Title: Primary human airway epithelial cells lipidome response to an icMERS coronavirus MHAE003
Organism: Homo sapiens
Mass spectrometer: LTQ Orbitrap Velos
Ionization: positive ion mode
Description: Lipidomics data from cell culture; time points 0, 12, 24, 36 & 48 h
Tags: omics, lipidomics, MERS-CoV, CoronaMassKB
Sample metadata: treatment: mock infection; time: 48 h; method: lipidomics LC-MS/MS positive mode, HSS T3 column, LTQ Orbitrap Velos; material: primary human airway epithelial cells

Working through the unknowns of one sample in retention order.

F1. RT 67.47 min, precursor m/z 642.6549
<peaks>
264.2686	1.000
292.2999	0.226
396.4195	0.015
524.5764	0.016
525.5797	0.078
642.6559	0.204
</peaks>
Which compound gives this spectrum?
Formula candidates: C44H84NO+ (score 0.46, explains 86%). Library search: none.

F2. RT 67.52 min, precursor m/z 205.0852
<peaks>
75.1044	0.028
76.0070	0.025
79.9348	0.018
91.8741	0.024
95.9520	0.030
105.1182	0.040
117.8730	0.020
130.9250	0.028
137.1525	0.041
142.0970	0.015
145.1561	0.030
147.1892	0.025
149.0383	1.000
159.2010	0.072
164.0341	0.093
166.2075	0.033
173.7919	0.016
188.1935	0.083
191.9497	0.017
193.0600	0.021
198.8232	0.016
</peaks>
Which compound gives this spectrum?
Best ion formula, uncertain: C12H13O3+.

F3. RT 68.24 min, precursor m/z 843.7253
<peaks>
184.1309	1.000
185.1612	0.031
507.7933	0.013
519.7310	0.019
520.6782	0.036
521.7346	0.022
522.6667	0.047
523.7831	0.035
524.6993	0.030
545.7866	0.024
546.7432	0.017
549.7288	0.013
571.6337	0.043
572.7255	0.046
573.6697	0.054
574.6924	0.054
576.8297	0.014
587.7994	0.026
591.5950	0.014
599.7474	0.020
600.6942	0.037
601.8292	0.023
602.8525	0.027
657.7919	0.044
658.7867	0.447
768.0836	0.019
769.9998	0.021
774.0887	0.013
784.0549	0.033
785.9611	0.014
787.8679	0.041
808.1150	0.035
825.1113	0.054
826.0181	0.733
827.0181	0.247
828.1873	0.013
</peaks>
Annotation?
Best ion formula, uncertain: C49H100N2O6P+. Much of the strong signal is not assigned to this ion.

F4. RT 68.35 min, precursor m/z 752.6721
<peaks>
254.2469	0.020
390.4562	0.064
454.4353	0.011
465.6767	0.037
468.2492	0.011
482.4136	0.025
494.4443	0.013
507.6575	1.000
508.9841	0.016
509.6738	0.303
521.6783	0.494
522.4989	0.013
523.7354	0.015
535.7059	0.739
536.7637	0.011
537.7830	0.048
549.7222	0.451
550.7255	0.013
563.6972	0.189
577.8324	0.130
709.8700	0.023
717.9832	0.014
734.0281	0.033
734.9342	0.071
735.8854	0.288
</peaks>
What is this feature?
Composition C46H90NO6+; not identified further. This scan alone may not settle the call. Much of the strong signal is not assigned to this ion.

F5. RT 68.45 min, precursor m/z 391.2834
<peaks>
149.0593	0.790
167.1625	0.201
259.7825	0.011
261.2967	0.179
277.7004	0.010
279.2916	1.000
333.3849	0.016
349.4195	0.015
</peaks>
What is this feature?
Best ion formula, uncertain: C24H39O4+. Much of the strong signal is not assigned to this ion.

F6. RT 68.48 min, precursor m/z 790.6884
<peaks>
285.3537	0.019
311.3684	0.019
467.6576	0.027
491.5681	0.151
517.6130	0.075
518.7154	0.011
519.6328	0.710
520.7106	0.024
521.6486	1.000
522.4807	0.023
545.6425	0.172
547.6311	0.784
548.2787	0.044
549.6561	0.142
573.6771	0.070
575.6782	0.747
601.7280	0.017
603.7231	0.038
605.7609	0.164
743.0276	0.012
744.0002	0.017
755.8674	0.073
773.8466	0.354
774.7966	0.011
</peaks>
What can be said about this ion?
Composition C49H92NO6+; not identified further. This scan alone may not settle the call.

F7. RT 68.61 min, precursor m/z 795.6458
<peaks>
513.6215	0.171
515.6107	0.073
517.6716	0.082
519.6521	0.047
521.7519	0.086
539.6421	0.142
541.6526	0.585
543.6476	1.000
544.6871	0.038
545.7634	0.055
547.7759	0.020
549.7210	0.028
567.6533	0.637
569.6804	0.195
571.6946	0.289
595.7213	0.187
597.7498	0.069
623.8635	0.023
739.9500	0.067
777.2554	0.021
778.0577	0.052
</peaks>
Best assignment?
Composition C49H88NaO6+; not identified further. Another ion of the same compound would help confirm this.

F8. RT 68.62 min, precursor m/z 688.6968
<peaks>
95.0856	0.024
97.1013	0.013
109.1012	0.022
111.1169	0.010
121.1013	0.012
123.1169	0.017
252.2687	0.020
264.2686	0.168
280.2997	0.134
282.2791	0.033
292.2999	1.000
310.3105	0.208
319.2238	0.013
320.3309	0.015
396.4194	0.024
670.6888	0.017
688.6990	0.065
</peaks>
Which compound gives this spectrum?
Tentatively the lipid Cer 46:1;O2 (C46H91NO3, [M+H-H2O]+).
Fragment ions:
m/z 264.2686 C18H34N+
m/z 280.2997 C19H38N+
m/z 292.2999 C20H38N+
m/z 310.3105 C20H40NO+
m/z 688.6990 C46H90NO2+ (precursor)

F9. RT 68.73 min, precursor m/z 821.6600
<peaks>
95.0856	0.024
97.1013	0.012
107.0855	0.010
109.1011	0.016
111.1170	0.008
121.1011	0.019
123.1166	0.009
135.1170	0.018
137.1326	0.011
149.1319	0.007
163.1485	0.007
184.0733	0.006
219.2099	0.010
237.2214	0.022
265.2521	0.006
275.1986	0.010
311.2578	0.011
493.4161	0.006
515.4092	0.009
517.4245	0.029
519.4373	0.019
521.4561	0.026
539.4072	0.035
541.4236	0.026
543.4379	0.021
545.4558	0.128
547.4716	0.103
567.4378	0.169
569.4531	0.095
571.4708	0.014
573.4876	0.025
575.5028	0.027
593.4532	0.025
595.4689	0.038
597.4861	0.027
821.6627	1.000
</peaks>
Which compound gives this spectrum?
Best ion formula, uncertain: C51H90NaO6+.
Fragment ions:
m/z 95.0856 C7H11+
m/z 97.1013 C7H13+
m/z 107.0855 C8H11+
m/z 109.1011 C8H13+
m/z 111.1170 C8H15+
m/z 121.1011 C9H13+
m/z 123.1166 C9H15+
m/z 135.1170 C10H15+
m/z 137.1326 C10H17+
m/z 237.2214 C16H29O+
m/z 593.4532 C37H62NaO4+
m/z 821.6627 C51H90NaO6+ (precursor)

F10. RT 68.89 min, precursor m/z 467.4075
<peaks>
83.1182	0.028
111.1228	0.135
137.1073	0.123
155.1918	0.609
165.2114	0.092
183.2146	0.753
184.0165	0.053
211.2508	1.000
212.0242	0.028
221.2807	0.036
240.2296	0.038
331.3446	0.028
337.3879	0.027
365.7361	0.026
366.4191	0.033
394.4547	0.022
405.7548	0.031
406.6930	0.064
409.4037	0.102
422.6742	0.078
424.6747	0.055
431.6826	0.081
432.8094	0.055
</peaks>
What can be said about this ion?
Best ion formula, uncertain: C29H55O4+. May be an in-source fragment. Much of the strong signal is not assigned to this ion.

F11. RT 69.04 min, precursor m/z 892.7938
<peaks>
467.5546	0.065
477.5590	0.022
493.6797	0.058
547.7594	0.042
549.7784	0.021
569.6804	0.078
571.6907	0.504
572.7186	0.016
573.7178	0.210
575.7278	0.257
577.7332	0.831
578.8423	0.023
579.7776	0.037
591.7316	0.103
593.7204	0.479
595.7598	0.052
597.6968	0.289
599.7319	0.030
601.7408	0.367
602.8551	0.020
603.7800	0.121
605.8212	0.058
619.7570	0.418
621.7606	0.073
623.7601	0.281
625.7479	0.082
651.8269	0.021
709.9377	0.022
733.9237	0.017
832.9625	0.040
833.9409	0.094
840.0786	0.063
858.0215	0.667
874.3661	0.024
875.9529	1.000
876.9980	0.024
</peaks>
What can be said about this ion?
Best ion formula, uncertain: C55H106NO7+. This scan alone may not settle the call.

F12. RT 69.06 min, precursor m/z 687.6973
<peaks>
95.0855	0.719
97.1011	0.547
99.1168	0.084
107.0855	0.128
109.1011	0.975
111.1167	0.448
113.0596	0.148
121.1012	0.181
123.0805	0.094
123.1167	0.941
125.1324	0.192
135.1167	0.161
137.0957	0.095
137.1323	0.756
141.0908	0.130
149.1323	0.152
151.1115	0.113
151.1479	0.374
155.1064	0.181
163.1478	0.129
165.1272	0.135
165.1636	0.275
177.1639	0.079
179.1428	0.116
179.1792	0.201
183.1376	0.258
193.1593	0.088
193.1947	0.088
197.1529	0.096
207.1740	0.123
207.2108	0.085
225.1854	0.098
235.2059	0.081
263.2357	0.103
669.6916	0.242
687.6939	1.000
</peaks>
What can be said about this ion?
Losses from the precursor: H2O to 669.6916. Formula candidates: C47H91O2+ (score 0.78, explains 100%). If C47H91O2+: main product ions: 669.6916 C47H89O+, 263.2357 C18H31O+, 235.2059 C16H27O+, 225.1854 C14H25O2+, 207.2108 C15H27+, 207.1740 C14H23O+, 197.1529 C12H21O2+, 193.1947 C14H25+, 193.1593 C13H21O+, 183.1376 C11H19O2+, 179.1792 C13H23+, 179.1428 C12H19O+, 177.1639 C13H21+, 165.1636 C12H21+, 165.1272 C11H17O+, 163.1478 C12H19+, 155.1064 C9H15O2+, 151.1479 C11H19+, 151.1115 C10H15O+, 149.1323 C11H17+, 141.0908 C8H13O2+, 137.1323 C10H17+, 137.0957 C9H13O+, 135.1167 C10H15+, 125.1324 C9H17+, 123.1167 C9H15+, 123.0805 C8H11O+, 121.1012 C9H13+, 113.0596 C6H9O2+, 111.1167 C8H15+, 109.1011 C8H13+, 107.0855 C8H11+, 99.1168 C7H15+, 97.1011 C7H13+, 95.0855 C7H11+. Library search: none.

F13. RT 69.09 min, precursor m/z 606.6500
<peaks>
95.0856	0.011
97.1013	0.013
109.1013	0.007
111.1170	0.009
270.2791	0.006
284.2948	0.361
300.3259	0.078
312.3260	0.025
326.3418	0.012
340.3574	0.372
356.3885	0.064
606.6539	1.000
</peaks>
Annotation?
Best ion formula, uncertain: C41H84NO+.
Fragment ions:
m/z 284.2948 C18H38NO+
m/z 300.3259 C19H42NO+
m/z 312.3260 C20H42NO+
m/z 340.3574 C22H46NO+
m/z 356.3885 C23H50NO+
m/z 606.6539 C41H84NO+ (precursor)
Possible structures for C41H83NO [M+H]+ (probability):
7% CCCCCCCCCCCCCCCCCCCCCC(=O)NCCCCCCCCCCCCCCCCCCC (in silico)
5% CCCCCCCCCCCCCCCCCCCCCCCNC(=O)CCCCCCCCCCCCCCCCC (in silico)
88% something else

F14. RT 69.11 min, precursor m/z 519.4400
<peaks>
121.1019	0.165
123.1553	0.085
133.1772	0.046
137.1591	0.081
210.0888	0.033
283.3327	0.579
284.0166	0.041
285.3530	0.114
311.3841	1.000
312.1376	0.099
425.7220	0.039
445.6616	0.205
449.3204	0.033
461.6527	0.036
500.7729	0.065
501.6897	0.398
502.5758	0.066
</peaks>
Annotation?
Best ion formula, uncertain: C33H59O4+.

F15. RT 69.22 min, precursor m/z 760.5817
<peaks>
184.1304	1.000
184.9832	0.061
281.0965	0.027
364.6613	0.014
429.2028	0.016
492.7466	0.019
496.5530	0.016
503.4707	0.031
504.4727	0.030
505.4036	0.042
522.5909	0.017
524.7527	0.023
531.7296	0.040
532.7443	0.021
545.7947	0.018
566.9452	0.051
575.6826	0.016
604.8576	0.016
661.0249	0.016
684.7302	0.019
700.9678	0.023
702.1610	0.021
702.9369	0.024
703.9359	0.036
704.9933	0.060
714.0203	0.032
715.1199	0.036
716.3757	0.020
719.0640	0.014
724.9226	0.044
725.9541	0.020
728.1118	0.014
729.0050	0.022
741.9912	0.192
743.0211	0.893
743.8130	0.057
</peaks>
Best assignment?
Composition C42H83NO8P+; not identified further. This scan alone may not settle the call. Much of the strong signal is not assigned to this ion.
